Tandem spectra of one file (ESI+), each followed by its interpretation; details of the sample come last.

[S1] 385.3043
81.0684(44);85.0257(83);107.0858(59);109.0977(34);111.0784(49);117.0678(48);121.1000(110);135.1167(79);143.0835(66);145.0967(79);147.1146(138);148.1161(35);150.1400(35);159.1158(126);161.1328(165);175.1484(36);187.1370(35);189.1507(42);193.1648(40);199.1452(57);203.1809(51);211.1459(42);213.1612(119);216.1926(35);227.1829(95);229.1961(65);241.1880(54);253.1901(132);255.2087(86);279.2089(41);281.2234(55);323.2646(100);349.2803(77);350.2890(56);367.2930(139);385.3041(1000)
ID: Mass differences fit H2O to 367.2930. Small ions: 161.1328 C12H17+, 145.0967 C6H13N2O2+, 135.1167 C10H15+, 107.0858 C8H11+. It comes off at 4.4 min.

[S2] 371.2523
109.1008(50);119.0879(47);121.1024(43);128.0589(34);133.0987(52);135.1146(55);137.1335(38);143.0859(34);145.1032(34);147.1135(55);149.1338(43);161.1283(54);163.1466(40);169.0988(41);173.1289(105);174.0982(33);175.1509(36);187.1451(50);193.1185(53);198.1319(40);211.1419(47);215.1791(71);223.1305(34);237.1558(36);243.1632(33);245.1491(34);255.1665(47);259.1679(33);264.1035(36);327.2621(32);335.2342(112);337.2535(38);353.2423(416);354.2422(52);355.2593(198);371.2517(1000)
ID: Mass differences fit H2O to 353.2423. Tentative composition C19H35N2O5+. This scan alone may not settle the call. It comes off at 4.5 min.

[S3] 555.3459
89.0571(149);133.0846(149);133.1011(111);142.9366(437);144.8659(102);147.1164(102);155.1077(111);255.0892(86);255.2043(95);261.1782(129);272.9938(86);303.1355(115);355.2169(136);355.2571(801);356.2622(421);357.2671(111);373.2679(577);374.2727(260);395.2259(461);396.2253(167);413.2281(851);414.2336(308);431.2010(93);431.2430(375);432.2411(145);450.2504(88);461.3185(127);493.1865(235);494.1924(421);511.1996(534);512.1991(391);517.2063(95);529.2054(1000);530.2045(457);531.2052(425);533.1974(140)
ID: Small ions: 155.1077 C9H15O2+, 133.1011 C10H13+. It comes off at 4.5 min.

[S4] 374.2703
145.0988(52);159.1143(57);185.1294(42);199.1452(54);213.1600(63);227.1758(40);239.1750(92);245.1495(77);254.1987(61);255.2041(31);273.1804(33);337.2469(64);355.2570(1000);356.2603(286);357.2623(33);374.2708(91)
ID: Tentative composition C23H36NO3+. This scan alone may not settle the call. Much of the strong signal is not assigned to this ion. It comes off at 4.5 min.

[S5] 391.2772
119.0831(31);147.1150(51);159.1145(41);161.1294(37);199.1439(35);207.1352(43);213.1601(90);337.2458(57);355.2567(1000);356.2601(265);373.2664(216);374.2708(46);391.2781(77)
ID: Mass differences fit H2O to 373.2664, 2 H2O to 355.2567. It comes off at 4.5 min.

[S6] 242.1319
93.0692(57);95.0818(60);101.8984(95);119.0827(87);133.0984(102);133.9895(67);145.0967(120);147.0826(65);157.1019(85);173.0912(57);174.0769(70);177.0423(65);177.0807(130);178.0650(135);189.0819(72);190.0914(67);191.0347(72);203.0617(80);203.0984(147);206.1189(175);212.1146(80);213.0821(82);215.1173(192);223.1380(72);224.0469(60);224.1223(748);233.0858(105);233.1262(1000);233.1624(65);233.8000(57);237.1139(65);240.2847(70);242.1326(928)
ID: Mass differences fit H2O to 224.1223. It comes off at 4.6 min.

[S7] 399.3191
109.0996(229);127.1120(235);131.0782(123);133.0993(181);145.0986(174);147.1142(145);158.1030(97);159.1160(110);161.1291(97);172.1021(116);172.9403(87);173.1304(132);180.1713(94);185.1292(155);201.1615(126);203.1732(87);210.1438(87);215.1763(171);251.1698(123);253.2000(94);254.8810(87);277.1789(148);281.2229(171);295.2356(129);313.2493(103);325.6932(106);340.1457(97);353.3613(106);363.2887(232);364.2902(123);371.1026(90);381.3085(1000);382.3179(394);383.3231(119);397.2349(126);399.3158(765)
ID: Mass differences fit H2O to 381.3085. It comes off at 4.6 min.

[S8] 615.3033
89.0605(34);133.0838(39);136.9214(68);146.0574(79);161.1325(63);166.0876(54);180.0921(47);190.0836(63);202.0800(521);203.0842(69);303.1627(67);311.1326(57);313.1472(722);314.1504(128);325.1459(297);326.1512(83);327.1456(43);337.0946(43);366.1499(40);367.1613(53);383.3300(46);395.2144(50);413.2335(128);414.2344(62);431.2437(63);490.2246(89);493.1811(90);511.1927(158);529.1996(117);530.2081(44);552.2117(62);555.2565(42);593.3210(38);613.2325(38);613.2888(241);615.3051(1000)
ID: Small ions: 166.0876 C9H12NO2+, 161.1325 C12H17+. It comes off at 4.7 min.

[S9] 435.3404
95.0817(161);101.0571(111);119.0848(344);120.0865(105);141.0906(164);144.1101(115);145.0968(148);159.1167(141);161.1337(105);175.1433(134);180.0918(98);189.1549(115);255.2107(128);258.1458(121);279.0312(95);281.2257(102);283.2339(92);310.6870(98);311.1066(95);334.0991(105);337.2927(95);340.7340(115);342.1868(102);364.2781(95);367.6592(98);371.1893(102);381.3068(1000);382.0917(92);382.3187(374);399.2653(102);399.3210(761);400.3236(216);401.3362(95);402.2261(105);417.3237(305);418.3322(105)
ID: Mass differences fit 2 H2O to 399.3210, 3 H2O to 381.3068. Small ions: 161.1337 C12H17+, 159.1167 C12H15+, 145.0968 C6H13N2O2+. It comes off at 4.7 min.

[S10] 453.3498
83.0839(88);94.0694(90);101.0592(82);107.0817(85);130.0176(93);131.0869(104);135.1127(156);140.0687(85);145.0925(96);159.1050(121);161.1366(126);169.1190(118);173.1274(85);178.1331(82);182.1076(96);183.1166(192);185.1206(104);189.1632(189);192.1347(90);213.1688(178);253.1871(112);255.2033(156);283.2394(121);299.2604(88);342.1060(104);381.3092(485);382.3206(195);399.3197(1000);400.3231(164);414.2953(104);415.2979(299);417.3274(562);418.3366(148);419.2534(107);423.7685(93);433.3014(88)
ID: Mass differences fit 2 H2O to 417.3274, 3 H2O to 399.3197. It comes off at 4.7 min.

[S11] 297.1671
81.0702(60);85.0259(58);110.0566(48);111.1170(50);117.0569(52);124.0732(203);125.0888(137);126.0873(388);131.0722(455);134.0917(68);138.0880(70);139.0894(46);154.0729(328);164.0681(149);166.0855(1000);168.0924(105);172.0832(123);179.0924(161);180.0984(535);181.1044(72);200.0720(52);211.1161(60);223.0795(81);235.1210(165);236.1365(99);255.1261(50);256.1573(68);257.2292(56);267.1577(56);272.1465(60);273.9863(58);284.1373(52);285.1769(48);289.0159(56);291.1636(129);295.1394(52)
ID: Small ions: 111.1170 C8H15+, 81.0702 C6H9+. It comes off at 4.7 min.

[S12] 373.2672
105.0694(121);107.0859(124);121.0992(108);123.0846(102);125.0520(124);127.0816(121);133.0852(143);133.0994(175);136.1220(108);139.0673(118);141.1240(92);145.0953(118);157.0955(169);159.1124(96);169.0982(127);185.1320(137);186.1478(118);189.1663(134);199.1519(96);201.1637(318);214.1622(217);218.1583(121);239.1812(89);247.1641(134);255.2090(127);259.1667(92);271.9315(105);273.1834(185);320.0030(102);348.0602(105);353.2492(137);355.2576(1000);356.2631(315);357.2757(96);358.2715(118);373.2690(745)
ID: Mass differences fit H2O to 355.2576. Small ions: 107.0859 C8H11+. It comes off at 4.7 min.

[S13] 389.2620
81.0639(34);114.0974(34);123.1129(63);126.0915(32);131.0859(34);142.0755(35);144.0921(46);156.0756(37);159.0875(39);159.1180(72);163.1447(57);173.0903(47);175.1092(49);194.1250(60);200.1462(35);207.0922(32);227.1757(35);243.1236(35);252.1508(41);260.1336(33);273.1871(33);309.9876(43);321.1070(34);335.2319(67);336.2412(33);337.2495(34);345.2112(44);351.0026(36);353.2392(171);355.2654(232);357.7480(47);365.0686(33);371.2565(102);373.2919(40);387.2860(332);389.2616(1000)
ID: Mass differences fit 2 H2O to 353.2392, 3 H2O to 335.2319. Small ions: 159.1180 C12H15+, 131.0859 C10H11+. It comes off at 4.7 min.

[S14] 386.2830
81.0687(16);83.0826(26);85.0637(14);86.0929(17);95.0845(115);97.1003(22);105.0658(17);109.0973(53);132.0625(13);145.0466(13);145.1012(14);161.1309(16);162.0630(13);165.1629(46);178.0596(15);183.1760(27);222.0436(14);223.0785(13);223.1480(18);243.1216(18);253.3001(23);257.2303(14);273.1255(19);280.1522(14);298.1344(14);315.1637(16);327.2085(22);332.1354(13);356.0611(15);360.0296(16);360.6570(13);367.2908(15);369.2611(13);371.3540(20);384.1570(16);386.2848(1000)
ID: Mass differences fit C3H9N to 327.2085. Small ions: 145.1012 C11H13+, 97.1003 C7H13+. It comes off at 4.8 min.

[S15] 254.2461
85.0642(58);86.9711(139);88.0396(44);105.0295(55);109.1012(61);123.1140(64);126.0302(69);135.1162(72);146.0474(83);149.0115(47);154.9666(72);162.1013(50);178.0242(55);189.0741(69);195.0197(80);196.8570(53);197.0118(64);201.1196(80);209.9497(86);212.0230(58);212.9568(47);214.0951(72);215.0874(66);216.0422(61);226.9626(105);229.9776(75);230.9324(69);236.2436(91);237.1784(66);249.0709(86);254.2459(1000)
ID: Tentative composition C16H32NO+. This scan alone may not settle the call. It comes off at 5.0 min.

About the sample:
Sample origin: Homo sapiens
Mass spectrometer: impact
Preparation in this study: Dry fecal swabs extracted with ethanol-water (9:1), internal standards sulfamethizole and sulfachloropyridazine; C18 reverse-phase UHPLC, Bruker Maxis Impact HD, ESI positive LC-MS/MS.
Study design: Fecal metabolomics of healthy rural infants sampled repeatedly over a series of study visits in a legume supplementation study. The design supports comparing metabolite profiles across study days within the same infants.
Extract: ethanol-water (9:1)
Clinical group: healthy
Time: day 2
Material: feces
Method: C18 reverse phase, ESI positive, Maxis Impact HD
Project: Malawi Legume Study
Tags: Stool, metabolomics
Repository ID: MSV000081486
